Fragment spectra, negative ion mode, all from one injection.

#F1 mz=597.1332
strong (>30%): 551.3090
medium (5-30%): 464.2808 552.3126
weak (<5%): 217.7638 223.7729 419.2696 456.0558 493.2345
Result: Tentative composition C34H26ClO8-. This ion alone may not settle the call. Much of the strong signal is not assigned to this ion. The spectrum may be mixed. RT = 391 s Collision energy 30.

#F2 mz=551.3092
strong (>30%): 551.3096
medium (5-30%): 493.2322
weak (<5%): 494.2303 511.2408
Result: Tentative composition C26H47O12-. This ion alone may not settle the call. RT = 391 s Collision energy 30.
Fragment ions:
  m/z 493.2322 C22H37O12- loss of C4H10
  m/z 551.3096 precursor

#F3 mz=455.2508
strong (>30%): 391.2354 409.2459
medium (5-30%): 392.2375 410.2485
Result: Losses from the precursor: CH2O2 to 409.2459, CH2O2 + H2O to 391.2354. RT = 392 s Collision energy 30.

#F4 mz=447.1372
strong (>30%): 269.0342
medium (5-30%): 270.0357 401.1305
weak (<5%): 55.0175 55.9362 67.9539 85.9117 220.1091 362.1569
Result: Tentative formulas, best first: C16H23N4O11-, score 0.38. RT = 392 s Collision energy 30.

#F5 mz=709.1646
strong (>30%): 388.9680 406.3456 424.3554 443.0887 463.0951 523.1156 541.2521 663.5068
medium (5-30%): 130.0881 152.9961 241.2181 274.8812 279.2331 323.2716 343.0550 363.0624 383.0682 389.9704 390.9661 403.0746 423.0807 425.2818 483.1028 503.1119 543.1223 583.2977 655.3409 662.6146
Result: Unknown. RT = 393 s Collision energy 30.

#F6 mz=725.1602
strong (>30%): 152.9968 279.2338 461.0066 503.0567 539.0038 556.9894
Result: Tentative composition C31H33O20-. A better scan would help confirm this. RT = 393 s Collision energy 30.

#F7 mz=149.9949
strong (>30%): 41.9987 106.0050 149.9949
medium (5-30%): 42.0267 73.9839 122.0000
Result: Likely formula C5HN3O3 ([M-H]-, ion C5N3O3-). RT = 395 s Collision energy 30.

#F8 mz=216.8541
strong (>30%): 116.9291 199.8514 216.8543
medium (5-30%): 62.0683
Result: Reads as inorganic or metal-containing ion. A better scan would help confirm this. RT = 395 s Collision energy 30.

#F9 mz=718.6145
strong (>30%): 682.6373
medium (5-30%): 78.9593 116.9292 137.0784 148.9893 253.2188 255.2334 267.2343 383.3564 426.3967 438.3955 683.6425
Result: Likely formula C42H85NO5 ([M+Cl]-, ion C42H85ClNO5-). RT = 396 s Collision energy 30.
Fragment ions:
  m/z 78.9593 CClO2-
  m/z 253.2188 C16H29O2-
  m/z 255.2334 C16H31O2-
  m/z 267.2343 C17H31O2-
  m/z 383.3564 C27H45N-•
  m/z 426.3967 C26H52NO3-
  m/z 682.6373 C42H84NO5- loss of HCl

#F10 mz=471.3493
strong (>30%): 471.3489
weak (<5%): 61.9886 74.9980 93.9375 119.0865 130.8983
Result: Ion formula C30H47O4-; adduct and structure open. RT = 396 s Collision energy 30.

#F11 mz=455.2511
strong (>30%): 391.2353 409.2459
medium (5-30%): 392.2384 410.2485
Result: Losses from the precursor: CH2O2 to 409.2459, CH2O2 + H2O to 391.2353. RT = 396 s Collision energy 30.

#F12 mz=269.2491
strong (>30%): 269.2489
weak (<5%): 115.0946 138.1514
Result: Tentative composition C17H33O2-. A better scan would help confirm this. RT = 397 s Collision energy 30.

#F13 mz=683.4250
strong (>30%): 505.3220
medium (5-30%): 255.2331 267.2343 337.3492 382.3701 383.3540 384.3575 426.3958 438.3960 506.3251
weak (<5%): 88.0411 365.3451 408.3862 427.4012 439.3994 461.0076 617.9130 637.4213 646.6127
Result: Tentative formulas, best first: C34H59N4O10-, score 0.37. RT = 397 s Collision energy 30.

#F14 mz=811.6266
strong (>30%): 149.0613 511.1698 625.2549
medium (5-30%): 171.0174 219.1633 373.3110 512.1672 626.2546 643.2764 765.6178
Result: Tentative composition C54H83O5-. Much of the strong signal is not assigned to this ion. RT = 397 s Collision energy 30.

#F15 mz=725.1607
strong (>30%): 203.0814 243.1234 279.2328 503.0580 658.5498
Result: Tentative composition C31H33O20-. A better scan would help confirm this. Much of the strong signal is not assigned to this ion. RT = 398 s Collision energy 30.

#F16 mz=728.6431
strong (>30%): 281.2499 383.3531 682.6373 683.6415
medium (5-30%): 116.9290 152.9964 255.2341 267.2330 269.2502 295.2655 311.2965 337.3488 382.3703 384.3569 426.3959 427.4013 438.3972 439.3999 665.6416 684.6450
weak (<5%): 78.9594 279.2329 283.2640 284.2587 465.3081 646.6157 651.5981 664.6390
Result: Ion formula C43H86NO7-; adduct and structure open. Class: Sphingolipids. RT = 398 s Collision energy 30.
Fragment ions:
  m/z 255.2341 C16H31O2-
  m/z 267.2330 C17H31O2-
  m/z 269.2502 C17H33O2-
  m/z 279.2329 C18H31O2-
  m/z 281.2499 C18H33O2-
  m/z 283.2640 C18H35O2-
  m/z 295.2655 C19H35O2-
  m/z 311.2965 C20H39O2-
  m/z 337.3488 C23H45O-
  m/z 382.3703 C24H48NO2-
  m/z 383.3531 C24H47O3-
  m/z 426.3959 C26H52NO3-
  m/z 438.3972 C27H52NO3-
  m/z 682.6373 C42H84NO5- loss of CH2O2

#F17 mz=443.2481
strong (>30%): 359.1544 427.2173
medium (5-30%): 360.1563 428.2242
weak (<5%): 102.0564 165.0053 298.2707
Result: Tentative formulas, best first: C23H39O6S-, score 0.30. RT = 398 s Collision energy 30.

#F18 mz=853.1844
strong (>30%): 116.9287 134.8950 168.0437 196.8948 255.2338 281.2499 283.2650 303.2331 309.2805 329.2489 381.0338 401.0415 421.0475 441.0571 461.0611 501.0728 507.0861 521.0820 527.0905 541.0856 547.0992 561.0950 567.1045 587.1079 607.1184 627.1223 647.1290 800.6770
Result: Unassigned. RT = 399 s Collision energy 30.

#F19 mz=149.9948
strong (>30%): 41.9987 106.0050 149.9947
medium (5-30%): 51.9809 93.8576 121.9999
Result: Likely formula C5HN3O3 ([M-H]-, ion C5N3O3-). RT = 399 s Collision energy 30.

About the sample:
Species: Staphylococcus xylosus
Acquired on: Thermo Orbitrap Exploris 120
Study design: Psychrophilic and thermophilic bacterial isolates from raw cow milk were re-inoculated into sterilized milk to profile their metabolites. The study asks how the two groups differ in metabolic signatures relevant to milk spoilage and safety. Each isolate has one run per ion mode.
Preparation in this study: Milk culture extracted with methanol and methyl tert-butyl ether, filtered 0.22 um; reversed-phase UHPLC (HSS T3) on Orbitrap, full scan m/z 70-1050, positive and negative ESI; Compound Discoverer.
Sample: group: psychrophile; strain: isolate E63; treatment: psychrophilic isolate inoculated, 6.5 C for 10 days; method: negative ion mode; material: sterilized milk culture
Title: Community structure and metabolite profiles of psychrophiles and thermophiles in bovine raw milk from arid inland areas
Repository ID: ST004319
